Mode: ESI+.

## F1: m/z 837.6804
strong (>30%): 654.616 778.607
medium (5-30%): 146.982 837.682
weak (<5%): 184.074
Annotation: Likely the lipid SM 42:1;O2 (C47H95N2O6P, [M+Na]+). (p = 0.80). RT 4957 s.
Assigned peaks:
837.682 C47H95N2NaO6P+ (precursor)
778.607 C44H86NNaO6P+ (loss of C3H9N)
654.616 C42H81NNaO2+ (loss of C5H14NO4P)
146.982 C2H5NaO4P+

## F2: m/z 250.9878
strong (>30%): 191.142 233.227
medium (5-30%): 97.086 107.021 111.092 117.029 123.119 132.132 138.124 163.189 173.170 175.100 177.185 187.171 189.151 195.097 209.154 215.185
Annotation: Reads as inorganic or metal-containing ion. A better scan would help confirm this. (p = 0.78). RT 4987 s.

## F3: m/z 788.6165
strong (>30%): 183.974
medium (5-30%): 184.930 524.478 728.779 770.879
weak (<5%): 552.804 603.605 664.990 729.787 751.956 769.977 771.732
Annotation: Ion formula probably C44H87NO8P+. Much of the strong signal is not assigned to this ion. RT 4960 s.

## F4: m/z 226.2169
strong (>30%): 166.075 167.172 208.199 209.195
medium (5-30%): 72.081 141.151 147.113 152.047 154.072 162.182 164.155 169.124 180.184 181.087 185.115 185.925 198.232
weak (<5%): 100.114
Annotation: Ion formula probably C14H28NO+. Much of the strong signal is not assigned to this ion. RT 4949 s.

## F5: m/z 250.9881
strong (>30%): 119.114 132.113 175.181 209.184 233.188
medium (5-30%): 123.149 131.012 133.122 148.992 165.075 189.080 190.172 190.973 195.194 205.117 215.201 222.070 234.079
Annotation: Reads as inorganic or metal-containing ion. A better scan would help confirm this. (p = 0.78). RT 4924 s.

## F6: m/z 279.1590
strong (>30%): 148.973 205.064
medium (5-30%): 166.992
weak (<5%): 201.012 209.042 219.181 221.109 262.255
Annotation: Composition C16H23O4+; not identified further. A better scan would help confirm this. Much of the strong signal is not assigned to this ion. RT 4930 s.

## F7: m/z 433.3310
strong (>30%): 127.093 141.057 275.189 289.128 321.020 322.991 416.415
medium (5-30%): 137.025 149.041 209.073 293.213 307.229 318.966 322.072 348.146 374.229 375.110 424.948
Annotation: Ion formula probably C27H45O4+. A better scan would help confirm this. Much of the strong signal is not assigned to this ion. RT 4997 s.

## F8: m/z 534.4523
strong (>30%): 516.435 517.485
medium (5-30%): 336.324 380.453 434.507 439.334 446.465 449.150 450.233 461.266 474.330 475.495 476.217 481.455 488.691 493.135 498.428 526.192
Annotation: Ion formula probably C33H60NO4+. RT 4965 s.

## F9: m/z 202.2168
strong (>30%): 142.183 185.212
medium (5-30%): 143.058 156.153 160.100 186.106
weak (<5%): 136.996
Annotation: Ion formula probably C12H28NO+. Much of the strong signal is not assigned to this ion. RT 4923 s.

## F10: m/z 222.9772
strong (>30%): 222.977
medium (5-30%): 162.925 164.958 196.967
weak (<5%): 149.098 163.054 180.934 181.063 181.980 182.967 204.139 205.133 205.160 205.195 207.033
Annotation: Reads as inorganic or metal-containing ion. (p = 0.80). RT 4960 s.

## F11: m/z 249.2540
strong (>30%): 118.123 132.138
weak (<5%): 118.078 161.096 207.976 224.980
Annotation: Low-mass fragments fit 132.138 C7H18NO+, 118.123 C6H16NO+. No formula scored well. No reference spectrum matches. RT 5016 s.

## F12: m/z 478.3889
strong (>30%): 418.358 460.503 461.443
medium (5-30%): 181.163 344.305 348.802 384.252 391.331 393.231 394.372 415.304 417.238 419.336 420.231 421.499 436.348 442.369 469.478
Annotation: Ion formula probably C29H52NO4+. A better scan would help confirm this. Much of the strong signal is not assigned to this ion. RT 4981 s.

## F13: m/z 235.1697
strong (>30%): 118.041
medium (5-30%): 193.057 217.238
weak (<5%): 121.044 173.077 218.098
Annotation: Candidate ion formulas, none certain: C15H23O2+ 0.22. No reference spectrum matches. RT 4943 s.

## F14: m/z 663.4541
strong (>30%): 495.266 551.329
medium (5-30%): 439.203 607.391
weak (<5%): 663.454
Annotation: Likely Tris(2,4-di-tert-butylphenyl)phosphate, CC(C)(C)c1ccc(OP(=O)(Oc2ccc(C(C)(C)C)cc2C(C)(C)C)Oc2ccc(C(C)(C)C)cc2C(C)(C)C)c(C(C)(C)C)c1 (C42H63O4P, [M+H]+). Class: Organic phosphoric acids and derivatives. (p = 0.80). RT 5002 s.
Structure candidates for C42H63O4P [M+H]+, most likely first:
Tris(2,4-di-tert-butylphenyl)phosphate, CC(C)(C)c1ccc(OP(=O)(Oc2ccc(C(C)(C)C)cc2C(C)(C)C)Oc2ccc(C(C)(C)C)cc2C(C)(C)C)c(C(C)(C)C)c1 (80%)
tris(3,5-ditert-butylphenyl) phosphate, CC(C)(C)c1cc(OP(=O)(Oc2cc(C(C)(C)C)cc(C(C)(C)C)c2)Oc2cc(C(C)(C)C)cc(C(C)(C)C)c2)cc(C(C)(C)C)c1 (4%)
not listed (16%)
Assigned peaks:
663.454 C42H64O4P+ (precursor)
607.391 C38H56O4P+ (loss of C4H8)
551.329 C34H48O4P+ (loss of C8H16)
495.266 C30H40O4P+ (loss of C12H24)
439.203 C26H32O4P+

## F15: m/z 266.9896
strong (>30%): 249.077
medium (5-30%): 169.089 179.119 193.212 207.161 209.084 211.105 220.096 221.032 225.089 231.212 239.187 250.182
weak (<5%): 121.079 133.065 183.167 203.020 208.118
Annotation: Reads as inorganic or metal-containing ion. A better scan would help confirm this. (p = 0.78). RT 4928 s.

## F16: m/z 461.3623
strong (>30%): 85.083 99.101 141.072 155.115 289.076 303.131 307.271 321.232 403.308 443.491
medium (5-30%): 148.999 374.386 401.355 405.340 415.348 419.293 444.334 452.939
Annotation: Composition C29H49O4+; not identified further. A better scan would help confirm this. Much of the strong signal is not assigned to this ion. RT 4966 s.

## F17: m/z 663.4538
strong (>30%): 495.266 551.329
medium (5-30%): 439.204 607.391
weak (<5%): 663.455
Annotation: Likely Tris(2,4-di-tert-butylphenyl)phosphate, CC(C)(C)c1ccc(OP(=O)(Oc2ccc(C(C)(C)C)cc2C(C)(C)C)Oc2ccc(C(C)(C)C)cc2C(C)(C)C)c(C(C)(C)C)c1 (C42H63O4P, [M+H]+). (p = 0.80). RT 4939 s.
Structure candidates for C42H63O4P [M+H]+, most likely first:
Tris(2,4-di-tert-butylphenyl)phosphate, CC(C)(C)c1ccc(OP(=O)(Oc2ccc(C(C)(C)C)cc2C(C)(C)C)Oc2ccc(C(C)(C)C)cc2C(C)(C)C)c(C(C)(C)C)c1 (80%)
tris(3,5-ditert-butylphenyl) phosphate, CC(C)(C)c1cc(OP(=O)(Oc2cc(C(C)(C)C)cc(C(C)(C)C)c2)Oc2cc(C(C)(C)C)cc(C(C)(C)C)c2)cc(C(C)(C)C)c1 (4%)
not listed (16%)
Assigned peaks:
663.455 C42H64O4P+ (precursor)
607.391 C38H56O4P+ (loss of C4H8)
551.329 C34H48O4P+ (loss of C8H16)
495.266 C30H40O4P+ (loss of C12H24)
439.204 C26H32O4P+

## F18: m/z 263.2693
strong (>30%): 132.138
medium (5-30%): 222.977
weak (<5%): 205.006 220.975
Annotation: Ion formula probably C14H35N2O2+. (p = 0.81). RT 4971 s.
Assigned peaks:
132.138 C7H18NO+ (loss of C7H17NO)

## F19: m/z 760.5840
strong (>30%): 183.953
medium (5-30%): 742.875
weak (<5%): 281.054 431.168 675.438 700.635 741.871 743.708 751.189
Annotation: Ion formula probably C42H83NO8P+. A better scan would help confirm this. Much of the strong signal is not assigned to this ion. RT 5012 s.

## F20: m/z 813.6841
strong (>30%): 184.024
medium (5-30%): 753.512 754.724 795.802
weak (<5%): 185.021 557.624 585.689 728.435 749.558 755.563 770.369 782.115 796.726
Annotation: Ion formula probably C47H94N2O6P+. RT 4969 s.

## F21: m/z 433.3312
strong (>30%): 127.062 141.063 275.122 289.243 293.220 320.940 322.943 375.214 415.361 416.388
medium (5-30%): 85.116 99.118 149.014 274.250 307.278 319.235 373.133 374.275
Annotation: Ion formula probably C27H45O4+. Much of the strong signal is not assigned to this ion. RT 4934 s.

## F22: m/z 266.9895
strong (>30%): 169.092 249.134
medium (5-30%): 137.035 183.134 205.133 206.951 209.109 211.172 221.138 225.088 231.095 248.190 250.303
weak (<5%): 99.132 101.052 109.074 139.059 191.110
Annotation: Reads as inorganic or metal-containing ion. A better scan would help confirm this. (p = 0.78). RT 4990 s.

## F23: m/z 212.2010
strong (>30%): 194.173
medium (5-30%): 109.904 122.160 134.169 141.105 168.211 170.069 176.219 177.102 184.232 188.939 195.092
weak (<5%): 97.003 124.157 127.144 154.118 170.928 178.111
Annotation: Ion formula probably C13H26NO+. Much of the strong signal is not assigned to this ion. RT 4975 s.

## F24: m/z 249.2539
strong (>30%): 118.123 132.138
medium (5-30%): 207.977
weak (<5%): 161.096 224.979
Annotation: Low-mass fragments fit 132.138 C7H18NO+, 118.123 C6H16NO+. No formula scored well. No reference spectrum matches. RT 4953 s.

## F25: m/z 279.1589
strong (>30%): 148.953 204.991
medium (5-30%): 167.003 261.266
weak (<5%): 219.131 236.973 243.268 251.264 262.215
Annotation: Composition C16H23O4+; not identified further. A better scan would help confirm this. Much of the strong signal is not assigned to this ion. RT 4993 s.

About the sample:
Species: Homo sapiens
Mass spectrometer: LTQ Orbitrap Velos
Material: primary lung fibroblasts
Treatment: icMERS-CoV infection
Time: 12 h
Method: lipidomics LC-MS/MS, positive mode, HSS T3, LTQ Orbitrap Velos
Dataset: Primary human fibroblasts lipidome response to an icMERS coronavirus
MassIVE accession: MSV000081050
